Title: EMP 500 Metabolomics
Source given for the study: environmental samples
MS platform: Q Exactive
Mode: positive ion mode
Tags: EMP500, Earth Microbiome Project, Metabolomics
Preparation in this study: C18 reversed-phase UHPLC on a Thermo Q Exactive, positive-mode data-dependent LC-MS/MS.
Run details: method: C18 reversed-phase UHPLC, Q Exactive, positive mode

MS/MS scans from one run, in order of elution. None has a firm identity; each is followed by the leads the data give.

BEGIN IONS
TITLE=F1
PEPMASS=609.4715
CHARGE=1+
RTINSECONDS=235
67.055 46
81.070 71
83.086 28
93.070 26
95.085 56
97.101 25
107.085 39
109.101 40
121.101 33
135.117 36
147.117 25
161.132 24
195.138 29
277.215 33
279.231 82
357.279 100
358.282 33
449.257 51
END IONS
Fragments with one fitting formula: 161.132 C12H17+, 147.117 C11H15+, 135.117 C10H15+, 121.101 C9H13+, 109.101 C8H13+, 107.085 C8H11+, 97.101 C7H13+, 95.085 C7H11+, 93.070 C7H9+, 83.086 C6H11+, 81.070 C6H9+, 67.055 C5H7+.

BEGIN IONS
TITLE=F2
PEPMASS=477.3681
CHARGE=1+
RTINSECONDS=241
67.054 3 C5H7+
69.070 4 C5H9+
81.070 4 C6H9+
83.086 4 C6H11+
89.060 4
93.070 3 C7H9+
95.086 5 C7H11+
97.101 3 C7H13+
107.086 3 C8H11+
109.101 4 C8H13+
133.101 3 C10H13+
166.072 5
290.211 9 C18H28NO2+
306.278 57 C20H36NO+
308.223 4 C18H30NO3+
445.344 3 C27H45N2O3+ loss of CH4O
459.362 6
477.370 100 precursor
END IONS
Tentative composition C28H49N2O4+. Estimated probability 0.80.

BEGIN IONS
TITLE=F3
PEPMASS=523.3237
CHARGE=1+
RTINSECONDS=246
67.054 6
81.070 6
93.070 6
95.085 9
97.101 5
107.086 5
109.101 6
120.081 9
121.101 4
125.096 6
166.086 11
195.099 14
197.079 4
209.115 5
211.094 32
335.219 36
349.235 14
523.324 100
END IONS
Fragments with one fitting formula: 121.101 C9H13+, 120.081 C8H10N+, 109.101 C8H13+, 107.086 C8H11+, 97.101 C7H13+, 95.085 C7H11+, 93.070 C7H9+, 81.070 C6H9+, 67.054 C5H7+. Possible markers: 120.081 (phenylalanine immonium).

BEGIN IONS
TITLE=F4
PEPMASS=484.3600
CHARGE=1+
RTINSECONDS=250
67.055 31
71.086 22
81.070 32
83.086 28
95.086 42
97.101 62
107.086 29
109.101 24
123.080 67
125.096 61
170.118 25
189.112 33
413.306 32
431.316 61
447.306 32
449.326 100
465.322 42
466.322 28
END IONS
Fragments with one fitting formula: 109.101 C8H13+, 107.086 C8H11+, 97.101 C7H13+, 95.086 C7H11+, 83.086 C6H11+, 81.070 C6H9+, 71.086 C5H11+, 67.055 C5H7+. Candidate ion formulas, none certain: C27H50NO6+, score 0.23.

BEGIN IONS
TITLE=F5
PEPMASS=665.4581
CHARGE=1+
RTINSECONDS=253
67.055 5 C5H7+
81.070 4 C6H9+
95.085 5 C7H11+
99.080 4 C6H11O+
109.101 5 C8H13+
125.096 4 C8H13O+
293.210 6
335.219 24 C18H32NaO4+
337.234 6 C18H34NaO4+
351.214 7 C18H32NaO5+
352.182 5
353.230 60
354.234 6
355.186 72
356.188 8
359.215 4
647.447 4 C36H64NaO8+ loss of H2O
665.459 100 precursor
END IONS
Tentative composition C36H66NaO9+. This scan alone may not settle the call. Estimated probability 0.72.

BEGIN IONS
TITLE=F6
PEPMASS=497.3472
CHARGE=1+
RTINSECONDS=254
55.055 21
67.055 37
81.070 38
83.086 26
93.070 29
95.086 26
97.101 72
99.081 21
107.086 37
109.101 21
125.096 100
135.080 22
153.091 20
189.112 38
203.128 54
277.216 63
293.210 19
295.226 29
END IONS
Candidate ion formulas, none certain: C28H49O7+, score 0.67. Top candidate: [M+H]+ of C28H48O7. Under C28H49O7+: fragment formulas: 295.226 C18H31O3+, 293.210 C18H29O3+, 277.216 C18H29O2+, 203.128 C10H19O4+, 189.112 C9H17O4+, 153.091 C9H13O2+, 135.080 C9H11O+, 125.096 C8H13O+, 109.101 C8H13+, 107.086 C8H11+, 99.081 C6H11O+, 97.101 C7H13+, 95.086 C7H11+, 93.070 C7H9+, 83.086 C6H11+, 81.070 C6H9+, 67.055 C5H7+, 55.055 C4H7+.

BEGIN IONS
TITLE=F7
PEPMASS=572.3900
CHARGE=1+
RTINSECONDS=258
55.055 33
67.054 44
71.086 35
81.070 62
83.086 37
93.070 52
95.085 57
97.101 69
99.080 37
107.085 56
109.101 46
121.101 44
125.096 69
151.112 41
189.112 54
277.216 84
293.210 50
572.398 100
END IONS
Fragments with one fitting formula: 125.096 C8H13O+, 121.101 C9H13+, 109.101 C8H13+, 107.085 C8H11+, 97.101 C7H13+, 95.085 C7H11+, 93.070 C7H9+, 83.086 C6H11+, 81.070 C6H9+, 71.086 C5H11+, 67.054 C5H7+, 55.055 C4H7+. Candidate ion formulas, none certain: C29H54N3O8+, score 0.23.

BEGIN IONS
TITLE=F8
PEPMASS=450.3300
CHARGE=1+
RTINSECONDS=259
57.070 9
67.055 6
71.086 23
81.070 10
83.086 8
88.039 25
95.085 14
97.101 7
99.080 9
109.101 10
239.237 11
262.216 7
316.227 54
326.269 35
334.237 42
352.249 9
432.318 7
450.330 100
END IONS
Neutral losses: H2O to 432.318. Candidate ion formulas, none certain: C25H44N3O4+, score 0.83; C23H45N3NaO4+, score 0.09. Top candidate: [M+H]+ of C25H43N3O4. Under C25H44N3O4+: peaks explained: 352.249 C20H34NO4+, 334.237 C20H32NO3+, 326.269 C19H36NO3+, 316.227 C20H30NO2+, 262.216 C17H28NO+, 239.237 C16H31O+, 109.101 C8H13+, 99.080 C6H11O+, 97.101 C7H13+, 95.085 C7H11+, 88.039 C3H6NO2+, 83.086 C6H11+, 81.070 C6H9+, 71.086 C5H11+, 67.055 C5H7+, 57.070 C4H9+.

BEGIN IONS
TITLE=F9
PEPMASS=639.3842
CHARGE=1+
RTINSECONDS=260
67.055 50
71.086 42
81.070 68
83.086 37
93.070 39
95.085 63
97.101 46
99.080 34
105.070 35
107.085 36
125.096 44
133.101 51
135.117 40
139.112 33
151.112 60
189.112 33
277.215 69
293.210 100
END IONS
Fragments with one fitting formula: 151.112 C10H15O+, 135.117 C10H15+, 133.101 C10H13+, 107.085 C8H11+, 105.070 C8H9+, 97.101 C7H13+, 95.085 C7H11+, 93.070 C7H9+, 83.086 C6H11+, 81.070 C6H9+, 71.086 C5H11+, 67.055 C5H7+. Candidate ion formulas, none certain: C36H56NaO8+, score 0.14.

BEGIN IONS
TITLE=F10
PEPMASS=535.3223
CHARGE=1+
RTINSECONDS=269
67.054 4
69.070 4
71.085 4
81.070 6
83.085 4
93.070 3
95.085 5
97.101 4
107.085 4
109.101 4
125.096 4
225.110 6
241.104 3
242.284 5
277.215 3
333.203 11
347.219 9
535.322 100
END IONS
Fragments with one fitting formula: 109.101 C8H13+, 107.085 C8H11+, 97.101 C7H13+, 95.085 C7H11+, 93.070 C7H9+, 83.085 C6H11+, 81.070 C6H9+, 71.085 C5H11+, 69.070 C5H9+, 67.054 C5H7+. Candidate ion formulas, none certain: C25H47N2O10+, score 0.23.

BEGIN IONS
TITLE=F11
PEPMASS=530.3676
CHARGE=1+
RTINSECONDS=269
67.055 17 C5H7+
69.070 11 C5H9+
71.086 12 C5H11+
81.070 27 C6H9+
83.086 13 C6H11+
93.070 13 C7H9+
95.049 14 C6H7O+
95.085 23 C7H11+
97.101 16 C7H13+
107.085 13 C8H11+
109.101 20 C8H13+
121.101 11 C9H13+
125.096 18 C8H13O+
139.112 13 C9H15O+
151.112 21 C10H15O+
275.200 22 C18H27O2+
293.210 100 C18H29O3+
307.226 22 C19H31O3+
END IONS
Tentative composition C28H52NO8+. This ion alone may not settle the call. Estimated probability 0.76.

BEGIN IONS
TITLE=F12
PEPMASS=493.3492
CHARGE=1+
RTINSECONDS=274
67.054 3 C5H7+
69.070 2 C5H9+
79.054 2 C6H7+
81.070 4 C6H9+
83.086 2 C6H11+
93.070 3 C7H9+
95.085 5 C7H11+
107.086 3 C8H11+
109.101 4 C8H13+
119.085 2 C9H11+
121.101 3 C9H13+
125.096 2 C8H13O+
133.101 2 C10H13+
195.100 3 C9H16NaO3+
197.115 3 C9H18NaO3+
319.224 11 C18H32NaO3+
335.219 5 C18H32NaO4+
493.353 100 precursor
END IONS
Tentative composition C27H50NaO6+. Estimated probability 0.53.

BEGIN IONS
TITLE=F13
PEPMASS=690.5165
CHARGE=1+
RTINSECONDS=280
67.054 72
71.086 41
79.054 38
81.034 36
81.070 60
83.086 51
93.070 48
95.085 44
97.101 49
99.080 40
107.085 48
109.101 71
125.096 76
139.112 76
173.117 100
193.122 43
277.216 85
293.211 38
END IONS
Fragments with one fitting formula: 109.101 C8H13+, 107.085 C8H11+, 97.101 C7H13+, 95.085 C7H11+, 93.070 C7H9+, 83.086 C6H11+, 81.070 C6H9+, 81.034 C5H5O+, 79.054 C6H7+, 71.086 C5H11+, 67.054 C5H7+. Candidate ion formulas, none certain: C37H72NO10+, score 0.24.

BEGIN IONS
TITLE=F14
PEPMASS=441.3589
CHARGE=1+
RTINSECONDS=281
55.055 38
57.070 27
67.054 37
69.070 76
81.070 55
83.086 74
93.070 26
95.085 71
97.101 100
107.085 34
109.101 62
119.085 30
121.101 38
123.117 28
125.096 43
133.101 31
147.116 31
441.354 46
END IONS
Candidate ion formulas, none certain: C26H49O5+, score 0.53. Top candidate: [M+H]+ of C26H48O5. Under C26H49O5+: assigned ions: 147.116 C11H15+, 133.101 C10H13+, 125.096 C8H13O+, 123.117 C9H15+, 121.101 C9H13+, 119.085 C9H11+, 109.101 C8H13+, 107.085 C8H11+, 97.101 C7H13+, 95.085 C7H11+, 93.070 C7H9+, 83.086 C6H11+, 81.070 C6H9+, 69.070 C5H9+, 67.054 C5H7+, 57.070 C4H9+, 55.055 C4H7+.

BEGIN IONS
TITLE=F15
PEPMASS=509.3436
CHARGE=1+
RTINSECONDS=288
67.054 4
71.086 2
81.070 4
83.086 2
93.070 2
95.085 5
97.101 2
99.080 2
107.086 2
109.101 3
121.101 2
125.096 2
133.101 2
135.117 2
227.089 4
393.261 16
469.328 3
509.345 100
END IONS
Fragments with one fitting formula: 135.117 C10H15+, 133.101 C10H13+, 121.101 C9H13+, 109.101 C8H13+, 107.086 C8H11+, 97.101 C7H13+, 95.085 C7H11+, 93.070 C7H9+, 83.086 C6H11+, 81.070 C6H9+, 71.086 C5H11+, 67.054 C5H7+. Candidate ion formulas, none certain: C24H49N2O9+, score 0.38.

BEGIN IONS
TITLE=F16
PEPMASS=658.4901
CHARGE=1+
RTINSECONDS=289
67.054 93 C5H7+
71.086 57 C5H11+
79.054 50 C6H7+
81.070 84 C6H9+
83.086 62 C6H11+
91.054 46 C7H7+
93.070 70 C7H9+
95.085 74 C7H11+
97.101 75 C7H13+
99.080 52 C6H11O+
107.085 52 C8H11+
109.101 73 C8H13+
125.096 74 C8H13O+
139.112 66 C9H15O+
151.112 56 C10H15O+
189.112 58 C9H17O4+
277.216 100 C18H29O2+
293.210 62 C18H29O3+
END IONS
Tentative composition C36H68NO9+. This ion alone may not settle the call. Estimated probability 0.73.

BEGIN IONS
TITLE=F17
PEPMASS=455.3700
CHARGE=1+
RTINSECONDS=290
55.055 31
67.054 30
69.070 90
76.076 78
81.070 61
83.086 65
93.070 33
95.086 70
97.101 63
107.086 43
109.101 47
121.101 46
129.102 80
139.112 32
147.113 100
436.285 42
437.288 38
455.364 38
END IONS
Fragments with one fitting formula: 147.113 C6H15N2O2+, 121.101 C9H13+, 109.101 C8H13+, 107.086 C8H11+, 97.101 C7H13+, 95.086 C7H11+, 93.070 C7H9+, 83.086 C6H11+, 81.070 C6H9+, 76.076 C3H10NO+, 69.070 C5H9+, 67.054 C5H7+, 55.055 C4H7+.

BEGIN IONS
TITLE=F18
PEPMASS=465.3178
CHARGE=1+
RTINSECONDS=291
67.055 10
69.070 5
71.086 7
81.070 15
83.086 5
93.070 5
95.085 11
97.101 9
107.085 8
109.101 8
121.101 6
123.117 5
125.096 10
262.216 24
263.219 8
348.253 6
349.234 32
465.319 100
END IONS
Fragments with one fitting formula: 125.096 C8H13O+, 123.117 C9H15+, 121.101 C9H13+, 109.101 C8H13+, 107.085 C8H11+, 97.101 C7H13+, 95.085 C7H11+, 93.070 C7H9+, 83.086 C6H11+, 81.070 C6H9+, 71.086 C5H11+, 69.070 C5H9+, 67.055 C5H7+.

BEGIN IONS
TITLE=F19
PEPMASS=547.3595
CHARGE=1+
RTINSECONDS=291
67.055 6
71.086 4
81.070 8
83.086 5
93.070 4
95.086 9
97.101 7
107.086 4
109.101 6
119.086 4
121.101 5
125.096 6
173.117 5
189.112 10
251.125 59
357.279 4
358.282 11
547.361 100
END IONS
Fragments with one fitting formula: 173.117 C9H17O3+, 121.101 C9H13+, 119.086 C9H11+, 109.101 C8H13+, 107.086 C8H11+, 97.101 C7H13+, 95.086 C7H11+, 93.070 C7H9+, 83.086 C6H11+, 81.070 C6H9+, 71.086 C5H11+, 67.055 C5H7+. Candidate ion formulas, none certain: C30H52NaO7+, score 0.13; C27H51N2O9+, score 0.12.

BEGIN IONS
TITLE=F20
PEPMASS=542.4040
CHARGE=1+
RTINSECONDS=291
59.061 21
67.055 35 C5H7+
81.070 52 C6H9+
93.070 16 C7H9+
95.086 51 C7H11+
97.101 16 C7H13+
107.086 20 C8H11+
109.101 29 C8H13+
119.086 17 C9H11+
121.102 20 C9H13+
123.117 21 C9H15+
125.096 16 C8H13O+
147.117 38 C11H15+
165.128 20 C11H17O+
208.134 18 C12H18NO2+
229.143 100 C12H21O4+
279.232 31 C18H31O2+
507.368 30 C30H51O6+ loss of H2O + NH3
END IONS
Tentative composition C30H56NO7+. Estimated probability 0.66.

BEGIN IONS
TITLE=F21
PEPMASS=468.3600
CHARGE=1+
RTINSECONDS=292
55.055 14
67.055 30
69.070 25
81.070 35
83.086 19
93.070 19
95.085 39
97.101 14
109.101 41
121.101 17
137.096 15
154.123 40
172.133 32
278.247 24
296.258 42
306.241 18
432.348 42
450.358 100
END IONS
Fragments with one fitting formula: 121.101 C9H13+, 109.101 C8H13+, 97.101 C7H13+, 95.085 C7H11+, 93.070 C7H9+, 83.086 C6H11+, 81.070 C6H9+, 69.070 C5H9+, 67.055 C5H7+, 55.055 C4H7+.

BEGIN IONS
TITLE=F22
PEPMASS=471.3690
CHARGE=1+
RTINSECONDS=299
57.070 40 C4H9+
67.054 49 C5H7+
69.070 55 C5H9+
71.086 50 C5H11+
81.070 100 C6H9+
83.086 60 C6H11+
93.070 25 C7H9+
95.085 96 C7H11+
97.101 50 C7H13+
107.085 31 C8H11+
109.101 70 C8H13+
121.101 31 C9H13+
123.117 34 C9H15+
125.096 25 C8H13O+
133.101 26 C10H13+
135.117 26 C10H15+
245.226 37 C18H29+
263.236 32 C18H31O+
END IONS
C27H51O6+; most likely C27H50O6 as [M+H]+. No structure assigned. Estimated probability 0.71.

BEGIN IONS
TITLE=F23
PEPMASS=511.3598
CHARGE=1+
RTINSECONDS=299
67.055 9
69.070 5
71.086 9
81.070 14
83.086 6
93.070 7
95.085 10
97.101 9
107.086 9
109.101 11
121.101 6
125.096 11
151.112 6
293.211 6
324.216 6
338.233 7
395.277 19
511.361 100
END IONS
Fragments with one fitting formula: 121.101 C9H13+, 109.101 C8H13+, 107.086 C8H11+, 97.101 C7H13+, 95.085 C7H11+, 93.070 C7H9+, 83.086 C6H11+, 81.070 C6H9+, 71.086 C5H11+, 69.070 C5H9+, 67.055 C5H7+.

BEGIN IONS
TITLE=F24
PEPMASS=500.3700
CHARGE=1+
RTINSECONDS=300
59.061 10
67.055 12 C5H7+
70.065 14 C4H8N+
71.086 12 C5H11+
81.070 18 C6H9+
83.086 11 C6H11+
93.070 12 C7H9+
95.085 27 C7H11+
97.101 15 C7H13+
107.085 12 C8H11+
109.101 12 C8H13+
112.112 32 C7H14N+
125.096 18 C8H13O+
151.112 13 C10H15O+
189.112 14 C9H17O4+
277.216 11 C18H29O2+
483.347 26 C31H47O4+ loss of NH3
500.375 100 precursor
END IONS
Tentative composition C31H50NO4+. This scan alone may not settle the call. Estimated probability 0.72.

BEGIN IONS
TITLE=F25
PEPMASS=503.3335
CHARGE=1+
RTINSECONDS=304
59.050 5 C3H7O+
60.045 8
67.055 7 C5H7+
73.029 5 C3H5O2+
81.070 11 C6H9+
83.086 10 C6H11+
89.060 11
93.070 5 C7H9+
95.086 10 C7H11+
97.101 7 C7H13+
107.086 6 C8H11+
109.101 6 C8H13+
123.117 5 C9H15+
125.096 8 C8H13O+
133.086 6
463.318 36
484.398 7
503.335 100 precursor
END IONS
Tentative composition C25H52KO7+. This ion alone may not settle the call. Estimated probability 0.67.
